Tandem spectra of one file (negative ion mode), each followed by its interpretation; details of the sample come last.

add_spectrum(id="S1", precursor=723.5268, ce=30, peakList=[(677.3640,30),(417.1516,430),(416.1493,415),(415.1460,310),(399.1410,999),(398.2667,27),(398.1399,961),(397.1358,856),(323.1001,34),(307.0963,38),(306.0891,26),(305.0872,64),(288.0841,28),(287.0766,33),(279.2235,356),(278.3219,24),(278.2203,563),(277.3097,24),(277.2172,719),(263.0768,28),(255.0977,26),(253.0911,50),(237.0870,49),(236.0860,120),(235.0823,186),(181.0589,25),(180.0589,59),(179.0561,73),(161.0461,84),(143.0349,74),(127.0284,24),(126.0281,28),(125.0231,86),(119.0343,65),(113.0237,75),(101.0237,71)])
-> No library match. Formula: undetermined. Fragments with one fitting formula: 143.0349 C6H7O4-, 113.0237 C5H5O3-, 101.0237 C4H5O3-. The spectrum may be mixed. Elutes at 374 s.

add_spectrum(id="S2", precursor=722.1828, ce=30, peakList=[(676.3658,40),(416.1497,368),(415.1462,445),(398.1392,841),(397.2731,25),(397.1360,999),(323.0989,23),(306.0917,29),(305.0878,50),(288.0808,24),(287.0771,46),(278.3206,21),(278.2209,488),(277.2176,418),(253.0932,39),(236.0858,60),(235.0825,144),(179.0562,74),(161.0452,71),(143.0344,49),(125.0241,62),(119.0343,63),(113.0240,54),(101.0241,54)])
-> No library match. Formula: undetermined. Fragments with one fitting formula: 161.0452 C6H9O5-, 125.0241 C6H5O3-, 113.0240 C5H5O3-, 101.0241 C4H5O3-. The spectrum may be mixed. Elutes at 374 s.

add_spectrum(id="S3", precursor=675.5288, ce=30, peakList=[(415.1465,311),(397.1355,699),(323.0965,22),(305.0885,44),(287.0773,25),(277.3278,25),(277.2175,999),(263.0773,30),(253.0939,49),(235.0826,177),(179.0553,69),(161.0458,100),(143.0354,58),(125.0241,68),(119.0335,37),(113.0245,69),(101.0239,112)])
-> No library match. Formula: undetermined. Fragments with one fitting formula: 125.0241 C6H5O3-, 113.0245 C5H5O3-, 101.0239 C4H5O3-. The spectrum may be mixed. Elutes at 374 s.

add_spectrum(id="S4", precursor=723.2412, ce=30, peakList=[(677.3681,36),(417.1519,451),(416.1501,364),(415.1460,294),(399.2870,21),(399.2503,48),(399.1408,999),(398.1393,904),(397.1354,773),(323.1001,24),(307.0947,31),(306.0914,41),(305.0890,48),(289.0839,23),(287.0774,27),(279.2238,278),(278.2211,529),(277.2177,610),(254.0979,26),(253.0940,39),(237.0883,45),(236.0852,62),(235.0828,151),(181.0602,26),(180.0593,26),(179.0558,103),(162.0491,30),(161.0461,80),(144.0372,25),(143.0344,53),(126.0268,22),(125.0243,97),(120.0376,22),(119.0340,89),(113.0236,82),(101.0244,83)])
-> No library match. Formula: undetermined. Fragments with one fitting formula: 125.0243 C6H5O3-, 113.0236 C5H5O3-, 101.0244 C4H5O3-. The spectrum may be mixed. Elutes at 374 s.

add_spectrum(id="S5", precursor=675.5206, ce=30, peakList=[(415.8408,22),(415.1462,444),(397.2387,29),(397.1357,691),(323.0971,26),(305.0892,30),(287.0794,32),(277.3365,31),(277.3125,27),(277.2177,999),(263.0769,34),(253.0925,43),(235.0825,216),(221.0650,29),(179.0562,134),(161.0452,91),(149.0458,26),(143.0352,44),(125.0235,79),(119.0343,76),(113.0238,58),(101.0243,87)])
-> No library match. Formula: undetermined. Fragments with one fitting formula: 161.0452 C6H9O5-, 113.0238 C5H5O3-, 101.0243 C4H5O3-. The spectrum may be mixed. Elutes at 375 s.

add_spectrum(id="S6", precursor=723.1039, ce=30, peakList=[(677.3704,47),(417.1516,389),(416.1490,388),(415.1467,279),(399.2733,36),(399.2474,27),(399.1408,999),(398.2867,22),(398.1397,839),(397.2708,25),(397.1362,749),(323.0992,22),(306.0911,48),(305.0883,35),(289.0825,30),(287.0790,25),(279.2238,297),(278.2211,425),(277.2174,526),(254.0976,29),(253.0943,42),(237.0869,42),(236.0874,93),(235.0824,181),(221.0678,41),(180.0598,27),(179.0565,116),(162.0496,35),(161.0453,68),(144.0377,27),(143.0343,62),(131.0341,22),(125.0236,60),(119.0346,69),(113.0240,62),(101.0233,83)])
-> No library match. Formula: undetermined. Fragments with one fitting formula: 161.0453 C6H9O5-, 113.0240 C5H5O3-. The spectrum may be mixed. Elutes at 376 s.

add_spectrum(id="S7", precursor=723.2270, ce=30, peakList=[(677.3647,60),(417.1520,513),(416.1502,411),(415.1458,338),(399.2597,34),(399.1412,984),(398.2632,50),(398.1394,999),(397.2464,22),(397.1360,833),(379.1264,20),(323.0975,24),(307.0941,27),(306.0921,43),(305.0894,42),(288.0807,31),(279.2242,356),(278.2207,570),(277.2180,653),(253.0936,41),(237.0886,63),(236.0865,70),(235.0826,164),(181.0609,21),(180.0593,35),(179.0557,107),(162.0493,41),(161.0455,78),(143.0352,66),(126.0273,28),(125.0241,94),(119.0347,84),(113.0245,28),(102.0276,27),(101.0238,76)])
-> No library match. Formula: undetermined. Fragments with one fitting formula: 161.0455 C6H9O5-, 125.0241 C6H5O3-, 101.0238 C4H5O3-. The spectrum may be mixed. Elutes at 376 s.

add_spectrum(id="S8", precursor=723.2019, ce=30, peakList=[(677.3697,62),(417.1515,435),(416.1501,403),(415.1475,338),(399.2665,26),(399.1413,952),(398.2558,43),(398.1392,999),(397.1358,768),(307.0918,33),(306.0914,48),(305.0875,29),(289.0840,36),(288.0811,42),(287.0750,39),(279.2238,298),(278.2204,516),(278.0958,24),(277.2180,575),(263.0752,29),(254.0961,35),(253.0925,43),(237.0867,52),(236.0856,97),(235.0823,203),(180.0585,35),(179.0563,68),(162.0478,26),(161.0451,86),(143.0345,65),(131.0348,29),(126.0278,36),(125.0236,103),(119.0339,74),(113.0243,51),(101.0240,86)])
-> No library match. Formula: undetermined. Fragments with one fitting formula: 113.0243 C5H5O3-, 101.0240 C4H5O3-. The spectrum may be mixed. Elutes at 376 s.

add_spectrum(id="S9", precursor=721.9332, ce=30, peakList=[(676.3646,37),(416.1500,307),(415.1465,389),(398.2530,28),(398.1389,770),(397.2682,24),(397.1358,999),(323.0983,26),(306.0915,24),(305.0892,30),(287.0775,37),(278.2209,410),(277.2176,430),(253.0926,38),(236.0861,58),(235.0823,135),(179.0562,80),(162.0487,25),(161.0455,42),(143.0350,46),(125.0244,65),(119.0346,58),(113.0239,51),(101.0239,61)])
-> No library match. Formula: undetermined. Fragments with one fitting formula: 125.0244 C6H5O3-, 113.0239 C5H5O3-, 101.0239 C4H5O3-. The spectrum may be mixed. Elutes at 376 s.

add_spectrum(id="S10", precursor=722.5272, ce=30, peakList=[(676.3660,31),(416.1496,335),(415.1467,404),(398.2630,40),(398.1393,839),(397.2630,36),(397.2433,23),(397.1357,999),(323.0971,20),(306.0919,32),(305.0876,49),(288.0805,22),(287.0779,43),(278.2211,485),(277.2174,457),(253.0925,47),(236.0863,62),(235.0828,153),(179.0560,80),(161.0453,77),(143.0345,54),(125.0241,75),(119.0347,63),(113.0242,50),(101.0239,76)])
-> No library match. Formula: undetermined. Fragments with one fitting formula: 161.0453 C6H9O5-, 125.0241 C6H5O3-, 113.0242 C5H5O3-, 101.0239 C4H5O3-. The spectrum may be mixed. Elutes at 377 s.

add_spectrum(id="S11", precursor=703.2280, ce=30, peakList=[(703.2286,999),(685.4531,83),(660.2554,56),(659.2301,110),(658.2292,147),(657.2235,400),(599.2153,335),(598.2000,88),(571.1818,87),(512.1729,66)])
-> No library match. Formula candidates: C40H35N2O10- (score 0.09, explains 84%). Losses from the precursor: C5H8O4 to 571.1818. Elutes at 377 s.

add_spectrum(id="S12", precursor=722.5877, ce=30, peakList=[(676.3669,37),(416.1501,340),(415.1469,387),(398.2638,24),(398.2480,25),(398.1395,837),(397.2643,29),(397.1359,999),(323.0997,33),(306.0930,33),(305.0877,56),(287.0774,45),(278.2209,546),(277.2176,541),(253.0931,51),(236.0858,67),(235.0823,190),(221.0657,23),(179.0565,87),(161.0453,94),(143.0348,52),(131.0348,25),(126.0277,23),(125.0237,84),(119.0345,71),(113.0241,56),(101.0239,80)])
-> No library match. Formula: undetermined. Fragments with one fitting formula: 161.0453 C6H9O5-, 143.0348 C6H7O4-, 113.0241 C5H5O3-, 101.0239 C4H5O3-. The spectrum may be mixed. Elutes at 377 s.

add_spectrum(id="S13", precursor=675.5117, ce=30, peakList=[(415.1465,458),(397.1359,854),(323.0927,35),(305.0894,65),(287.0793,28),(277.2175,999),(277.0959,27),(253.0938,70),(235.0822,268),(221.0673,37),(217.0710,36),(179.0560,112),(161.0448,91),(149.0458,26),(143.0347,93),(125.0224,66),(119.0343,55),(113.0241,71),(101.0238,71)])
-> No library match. Formula: undetermined. Fragments with one fitting formula: 143.0347 C6H7O4-, 113.0241 C5H5O3-, 101.0238 C4H5O3-. The spectrum may be mixed. Elutes at 378 s.

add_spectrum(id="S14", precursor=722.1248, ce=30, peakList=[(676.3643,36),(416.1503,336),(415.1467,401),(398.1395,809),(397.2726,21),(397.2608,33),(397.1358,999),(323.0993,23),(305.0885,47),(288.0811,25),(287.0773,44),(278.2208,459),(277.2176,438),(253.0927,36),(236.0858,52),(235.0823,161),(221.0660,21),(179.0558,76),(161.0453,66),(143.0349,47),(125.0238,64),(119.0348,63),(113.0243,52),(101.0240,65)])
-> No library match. Formula: undetermined. Fragments with one fitting formula: 161.0453 C6H9O5-, 119.0348 C4H7O4-, 113.0243 C5H5O3-, 101.0240 C4H5O3-. The spectrum may be mixed. Elutes at 381 s.

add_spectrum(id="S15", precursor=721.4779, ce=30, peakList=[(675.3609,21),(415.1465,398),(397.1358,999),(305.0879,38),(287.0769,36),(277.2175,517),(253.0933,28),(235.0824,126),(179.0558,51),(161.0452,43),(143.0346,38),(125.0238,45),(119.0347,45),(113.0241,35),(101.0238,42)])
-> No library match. Formula candidates: C36H70N2O10P- (score 0.25, explains 97%). The spectrum may be mixed. Elutes at 382 s.

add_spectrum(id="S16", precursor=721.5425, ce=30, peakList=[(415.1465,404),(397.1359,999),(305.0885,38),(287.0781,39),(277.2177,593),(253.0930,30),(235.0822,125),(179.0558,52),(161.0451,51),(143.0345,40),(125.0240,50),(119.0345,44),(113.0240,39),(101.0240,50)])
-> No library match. Formula: undetermined. Fragments with one fitting formula: 125.0240 C6H5O3-, 101.0240 C4H5O3-. The spectrum may be mixed. Elutes at 383 s.

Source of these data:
Sample origin: Ipomoea batatas
Acquired on: Shimadzu LCMS-9030
Run details: strain: Bellevue; method: reversed-phase C18, negative mode, Shimadzu LCMS-9030 qTOF; material: leaves; extract: 80% methanol; chromatography: Reversed phase; Shim pack Velox C18 (100 x 2.1 mm, 2.7 um)
Title: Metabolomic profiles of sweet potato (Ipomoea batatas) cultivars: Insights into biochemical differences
